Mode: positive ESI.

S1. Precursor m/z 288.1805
86.060;2182 [C4H8NO+]
87.045;3139 [C4H7O2+]
98.061;8783 [C5H8NO+ (C9H18O4 lost)]
121.102;1462 [C9H13+ (C5H13NO5 lost)]
123.044;1783 [C7H7O2+ (C7H19NO3 lost)]
126.055;2859 [C6H8NO2+ (C8H18O3 lost)]
149.096;2267 [C10H13O+ (C4H13NO4 lost)]
184.134;1894 [C10H18NO2+ (C4H8O3 lost)]
252.159;7494 [C14H22NO3+ (2 H2O lost)]
288.180;9999 [C14H26NO5+ (precursor)]
Interpretation: C14H26NO5+; most likely C14H25NO5 as [M+H]+. No structure assigned. RT 144 s.

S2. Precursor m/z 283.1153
81.034;344
95.050;397
97.029;424 [C5H5O2+ (C7H15NaO4 lost)]
109.029;496 [C6H5O2+ (C6H15NaO4 lost)]
121.029;9999 [C7H5O2+ (C5H15NaO4 lost)]
122.033;372
139.039;1107 [C7H7O3+ (C5H13NaO3 lost)]
167.118;541
265.071;407
283.115;7289 [C12H20NaO6+ (precursor)]
Interpretation: C12H20NaO6+; most likely C12H20O6 as [M+Na]+. No structure assigned. This scan alone may not settle the call. RT 185 s.

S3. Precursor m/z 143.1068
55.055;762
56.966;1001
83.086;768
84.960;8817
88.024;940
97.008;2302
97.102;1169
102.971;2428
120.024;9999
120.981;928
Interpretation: Composition C8H15O2+; not identified further. This scan alone may not settle the call. Much of the strong signal is not assigned to this ion. RT 167 s.

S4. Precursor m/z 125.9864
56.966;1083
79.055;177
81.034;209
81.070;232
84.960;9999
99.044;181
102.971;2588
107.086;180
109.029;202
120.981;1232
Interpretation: Likely calcium adduct ion: CaC3H4NO2+. RT 155 s.

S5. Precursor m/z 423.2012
107.050;411 [C7H7O+]
131.049;578 [C9H7O+]
133.065;431 [C9H9O+]
161.060;752 [C10H9O2+]
163.075;1726 [C10H11O2+]
167.070;9999 [C9H11O3+]
168.074;460
181.086;391
193.086;1781 [C11H13O3+]
219.102;377
Interpretation: [M+H]+ of C22H30O8; best candidate, uncertain: 5,5'-Dimethoxysecoisolariciresinol, COc1cc(CC(CO)C(CO)Cc2cc(OC)c(O)c(OC)c2)cc(OC)c1O. Likely class: Dibenzylbutane lignans. RT 189 s.
Structure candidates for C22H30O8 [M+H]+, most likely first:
  5,5'-Dimethoxysecoisolariciresinol, COc1cc(CC(CO)C(CO)Cc2cc(OC)c(O)c(OC)c2)cc(OC)c1O 56%
  COc1cc(CC(O)C(O)CC(O)CCc2cc(OC)c(O)c(OC)c2)ccc1O 4%
  not listed 40%

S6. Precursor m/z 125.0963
55.055;6074 [C4H7+ (C4H6O lost)]
67.055;1369 [C5H7+ (C3H6O lost)]
69.071;1681 [C5H9+ (C3H4O lost)]
79.055;2452 [C6H7+ (C2H6O lost)]
81.070;3852 [C6H9+ (C2H4O lost)]
84.960;9838
97.102;3530 [C7H13+ (CO lost)]
102.971;2280
107.086;2352 [C8H11+ (H2O lost)]
125.096;9999 [C8H13O+ (precursor)]
Interpretation: C8H13O+; most likely C8H12O as [M+H]+. No structure assigned. RT 165 s.

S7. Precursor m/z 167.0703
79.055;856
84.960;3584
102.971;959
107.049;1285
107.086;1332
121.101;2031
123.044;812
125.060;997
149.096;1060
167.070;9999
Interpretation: Composition C9H11O3+; not identified further. RT 177 s.

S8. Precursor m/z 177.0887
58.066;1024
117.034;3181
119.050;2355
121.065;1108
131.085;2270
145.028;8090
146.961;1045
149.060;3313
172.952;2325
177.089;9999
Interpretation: Tentative composition C9H14NaO2+. Another ion of the same compound would help confirm this. RT 146 s.

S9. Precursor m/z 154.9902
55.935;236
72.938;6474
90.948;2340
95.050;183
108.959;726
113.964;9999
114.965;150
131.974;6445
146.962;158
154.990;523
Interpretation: Reads as inorganic or metal-containing ion. RT 129 s.

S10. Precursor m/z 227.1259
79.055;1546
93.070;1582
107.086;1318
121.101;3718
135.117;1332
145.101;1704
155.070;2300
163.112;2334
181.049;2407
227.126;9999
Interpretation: By mass alone: 163.112 C11H15O+. Formula: undetermined. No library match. RT 173 s.

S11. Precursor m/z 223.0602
131.049;336 [C9H7O+ (C2H4O4 lost)]
163.038;751 [C9H7O3+ (C2H4O2 lost)]
163.075;285
176.981;792
179.034;344 [C9H7O4+ (C2H4O lost)]
190.026;1431 [C10H6O4+•]
199.997;778
205.084;1672
208.036;1914 [C10H8O5+•]
223.060;9999 [C11H11O5+ (precursor)]
Interpretation: Tentatively Fraxidin, COc1cc2ccc(=O)oc2c(O)c1OC or a related isomer (C11H10O5, [M+H]+). Likely class: Coumarins and derivatives. RT 148 s.
Structure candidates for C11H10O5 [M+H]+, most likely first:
  Fraxidin, COc1cc2ccc(=O)oc2c(O)c1OC 15%
  Isofraxidin, COc1cc2ccc(=O)oc2c(OC)c1O 7%
  6-hydroxy-7,8-dimethoxycoumarin, COc1c(O)cc2ccc(=O)oc2c1OC 5%
  not listed 73%

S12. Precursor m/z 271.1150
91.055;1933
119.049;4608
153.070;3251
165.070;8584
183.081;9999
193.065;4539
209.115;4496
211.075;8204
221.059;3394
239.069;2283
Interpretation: By mass alone: 91.055 C7H7+. Formula: undetermined. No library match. RT 159 s.

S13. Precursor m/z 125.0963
55.055;7743 [C4H7+ (C4H6O lost)]
67.055;2697 [C5H7+ (C3H6O lost)]
68.058;1866
69.071;1904 [C5H9+ (C3H4O lost)]
79.055;2031 [C6H7+ (C2H6O lost)]
81.070;4311 [C6H9+ (C2H4O lost)]
84.960;6459
97.102;4277 [C7H13+ (CO lost)]
107.086;1999 [C8H11+ (H2O lost)]
125.096;9999 [C8H13O+ (precursor)]
Interpretation: C8H13O+; most likely C8H12O as [M+H]+. No structure assigned. RT 196 s.

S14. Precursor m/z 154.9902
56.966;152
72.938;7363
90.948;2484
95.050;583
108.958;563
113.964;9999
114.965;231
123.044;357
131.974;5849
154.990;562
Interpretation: Reads as inorganic or metal-containing ion. RT 163 s.

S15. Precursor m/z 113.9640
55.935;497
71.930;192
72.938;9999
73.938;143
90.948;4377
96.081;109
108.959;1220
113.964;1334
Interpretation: Likely iron adduct ion: FeC2H4NO+. RT 166 s.

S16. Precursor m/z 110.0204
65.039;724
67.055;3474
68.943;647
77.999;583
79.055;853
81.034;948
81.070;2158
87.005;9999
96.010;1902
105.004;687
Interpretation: Likely magnesium adduct ion: MgC2H4N3O+. This scan alone may not settle the call. RT 142 s.

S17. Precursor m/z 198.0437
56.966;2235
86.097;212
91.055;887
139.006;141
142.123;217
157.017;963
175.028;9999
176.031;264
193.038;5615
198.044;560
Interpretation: Reads as metal adduct ion. RT 194 s.

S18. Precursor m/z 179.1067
91.055;4011 [C7H7+ (C4H8O2 lost)]
105.070;3091 [C8H9+ (C3H6O2 lost)]
119.049;3984 [C8H7O+ (C3H8O lost)]
119.086;3601 [C9H11+ (C2H4O2 lost)]
133.101;7704 [C10H13+ (CH2O2 lost)]
143.085;3154 [C11H11+ (2 H2O lost)]
147.044;8593
161.060;4372
161.096;9999 [C11H13O+ (H2O lost)]
179.107;7655 [C11H15O2+ (precursor)]
Interpretation: C11H15O2+; most likely C11H14O2 as [M+H]+. No structure assigned. RT 192 s.

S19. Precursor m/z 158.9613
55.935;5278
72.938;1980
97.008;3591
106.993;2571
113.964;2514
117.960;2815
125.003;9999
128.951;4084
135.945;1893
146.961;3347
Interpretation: Reads as inorganic or metal-containing ion. RT 144 s.

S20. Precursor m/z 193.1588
109.102;3960 [C8H13+ (C5H8O lost)]
119.086;2551 [C9H11+ (C4H10O lost)]
121.101;2778 [C9H13+ (C4H8O lost)]
123.081;2182 [C8H11O+ (C5H10 lost)]
133.101;2186 [C10H13+ (C3H8O lost)]
135.117;6249 [C10H15+ (C3H6O lost)]
137.096;3344 [C9H13O+ (C4H8 lost)]
147.044;2239
175.148;4570 [C13H19+ (H2O lost)]
193.159;9999 [C13H21O+ (precursor)]
Interpretation: C13H21O+; most likely C13H20O as [M+H]+. No structure assigned. RT 186 s.
Structure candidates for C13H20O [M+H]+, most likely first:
  Ionone, CC(=O)C=CC1C(C)=CCCC1(C)C 30%
  1-(2,6,6-trimethylcyclohex-3-en-1-yl)but-2-en-1-one, CC=CC(=O)C1C(C)C=CCC1(C)C 3%
  not listed 67%

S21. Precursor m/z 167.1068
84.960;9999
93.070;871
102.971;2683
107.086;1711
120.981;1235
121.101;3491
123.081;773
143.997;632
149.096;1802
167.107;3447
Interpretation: Composition C10H15O2+; not identified further. RT 186 s.

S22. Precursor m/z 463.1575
71.023;426
82.075;515
101.129;508
205.047;8525 [C9H10NaO4+]
266.075;2196
463.157;9999 [C21H28NaO10+ (precursor)]
Interpretation: [M+Na]+ of C21H28O10; best candidate, uncertain: COc1cc(C(O)C(CO)Oc2c(OC)cc(C(O)C(O)CO)cc2OC)ccc1O. This scan alone may not settle the call. RT 142 s.
Structure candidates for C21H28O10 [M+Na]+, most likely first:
  COc1cc(C(O)C(CO)Oc2c(OC)cc(C(O)C(O)CO)cc2OC)ccc1O 55%
  not listed 45%

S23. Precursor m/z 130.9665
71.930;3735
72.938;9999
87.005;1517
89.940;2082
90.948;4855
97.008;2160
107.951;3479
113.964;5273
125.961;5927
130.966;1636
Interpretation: Likely iron adduct ion: FeC2H5NO2+. RT 148 s.

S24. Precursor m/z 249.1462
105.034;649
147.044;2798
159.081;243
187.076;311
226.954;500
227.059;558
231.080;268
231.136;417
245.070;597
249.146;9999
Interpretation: Composition C13H22NaO3+; not identified further. Another ion of the same compound would help confirm this. RT 193 s.

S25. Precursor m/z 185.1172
71.050;7426 [C4H7O+ (C6H10O2 lost)]
79.055;2922 [C6H7+ (C4H10O3 lost)]
81.071;2956 [C6H9+ (C4H8O3 lost)]
93.070;5869 [C7H9+ (C3H8O3 lost)]
107.086;3025 [C8H11+ (C2H6O3 lost)]
121.101;5087 [C9H13+ (CH2O2 + H2O lost)]
125.096;2927 [C8H13O+ (C2H4O2 lost)]
139.112;9999 [C9H15O+ (CH2O2 lost)]
149.096;3474 [C10H13O+ (2 H2O lost)]
185.117;4838 [C10H17O3+ (precursor)]
Interpretation: C10H17O3+; most likely C10H16O3 as [M+H]+. No structure assigned. RT 180 s.

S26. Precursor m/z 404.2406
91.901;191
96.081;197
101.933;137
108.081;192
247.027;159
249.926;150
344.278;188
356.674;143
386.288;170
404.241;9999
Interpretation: Composition C21H35NNaO5+; not identified further. Another ion of the same compound would help confirm this. RT 161 s.

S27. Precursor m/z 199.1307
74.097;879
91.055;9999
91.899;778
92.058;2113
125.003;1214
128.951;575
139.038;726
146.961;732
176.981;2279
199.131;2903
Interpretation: Tentative composition C14H16N+. What was isolated is the M+1 isotope of that ion. RT 169 s.

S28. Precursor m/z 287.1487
107.050;3652 [C7H7O+ (C7H16O5 lost)]
135.080;1098 [C9H11O+ (C5H12O5 lost)]
163.075;4138
167.070;9999 [C9H11O3+ (C5H12O3 lost)]
193.086;511 [C11H13O3+ (C3H10O3 lost)]
195.102;3789 [C11H15O3+ (C3H8O3 lost)]
211.096;424
213.112;2485 [C11H17O4+ (C3H6O2 lost)]
Interpretation: [M+H]+ of C14H22O6; best candidate, uncertain: COc1cc(CCCO)cc(OC)c1OC(CO)CO. Likely class: Benzene and substituted derivatives. RT 149 s.
Structure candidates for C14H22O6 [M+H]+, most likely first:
  COc1cc(CCCO)cc(OC)c1OC(CO)CO 68%
  not listed 32%

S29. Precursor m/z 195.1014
107.049;9999 [C7H7O+ (C4H8O2 lost)]
113.964;1560
131.974;1164
135.044;3474 [C8H7O2+ (C3H8O lost)]
135.080;4084 [C9H11O+ (C2H4O2 lost)]
154.062;1028 [C8H10O3+•]
163.075;6752 [C10H11O2+ (CH4O lost)]
167.070;5156 [C9H11O3+ (C2H4 lost)]
180.077;1202
195.101;6591 [C11H15O3+ (precursor)]
Interpretation: C11H15O3+; most likely C11H14O3 as [M+H]+. No structure assigned. RT 139 s.
Structure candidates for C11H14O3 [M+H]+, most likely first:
  2,6-Dimethoxy-4-(1-propenyl)phenol, CC=Cc1cc(OC)c(O)c(OC)c1 46%
  COc1cc2c(c(OC)c1O)CCC2 7%
  2,4-dimethoxy-6-[(E)-prop-1-enyl]phenol, CC=Cc1cc(OC)cc(OC)c1O 3%
  not listed 44%

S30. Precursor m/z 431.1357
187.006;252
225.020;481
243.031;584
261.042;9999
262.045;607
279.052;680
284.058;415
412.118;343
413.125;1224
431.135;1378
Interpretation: Formula candidates: C18H24N4NaO5S+ (96% of fragment height). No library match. RT 194 s.

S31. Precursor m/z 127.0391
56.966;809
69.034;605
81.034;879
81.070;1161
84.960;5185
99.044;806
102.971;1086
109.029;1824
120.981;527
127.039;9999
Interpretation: Composition C6H7O3+; not identified further. RT 131 s.

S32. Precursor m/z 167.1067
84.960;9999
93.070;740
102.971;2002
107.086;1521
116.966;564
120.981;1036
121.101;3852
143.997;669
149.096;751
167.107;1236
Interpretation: Composition C10H15O2+; not identified further. Much of the strong signal is not assigned to this ion. RT 155 s.

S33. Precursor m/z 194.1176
58.066;1233 [C3H8N+ (C8H8O2 lost)]
105.071;193
107.049;430 [C7H7O+ (C4H9NO lost)]
116.968;551
135.044;5390 [C8H7O2+ (C3H9N lost)]
135.080;294 [C9H11O+ (C2H5NO lost)]
136.047;198
194.117;9999 [C11H16NO2+ (precursor)]
Interpretation: [M]+ of C11H16NO2; best candidate, uncertain: (4-carboxyphenyl)methyl-trimethylazanium, C[N+](C)(C)Cc1ccc(C(=O)O)cc1. RT 128 s.
Structure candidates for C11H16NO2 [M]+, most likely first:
  (4-carboxyphenyl)methyl-trimethylazanium, C[N+](C)(C)Cc1ccc(C(=O)O)cc1 57%
  (3-carboxyphenyl)methyl-trimethylazanium, C[N+](C)(C)Cc1cccc(C(=O)O)c1 6%
  not listed 37%

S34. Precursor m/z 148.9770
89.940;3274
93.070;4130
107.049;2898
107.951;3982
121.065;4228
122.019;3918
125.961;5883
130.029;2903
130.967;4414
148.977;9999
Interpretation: Likely iron adduct ion: FeC2H7NO3+. RT 145 s.

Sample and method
Mass spectrometer: Q Exactive
Study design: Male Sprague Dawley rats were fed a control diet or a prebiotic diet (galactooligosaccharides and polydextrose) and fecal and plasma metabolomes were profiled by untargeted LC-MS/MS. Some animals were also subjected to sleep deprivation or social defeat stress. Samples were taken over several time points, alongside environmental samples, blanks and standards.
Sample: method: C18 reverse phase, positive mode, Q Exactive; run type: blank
Title: ONR Primary - Stool and Plasma
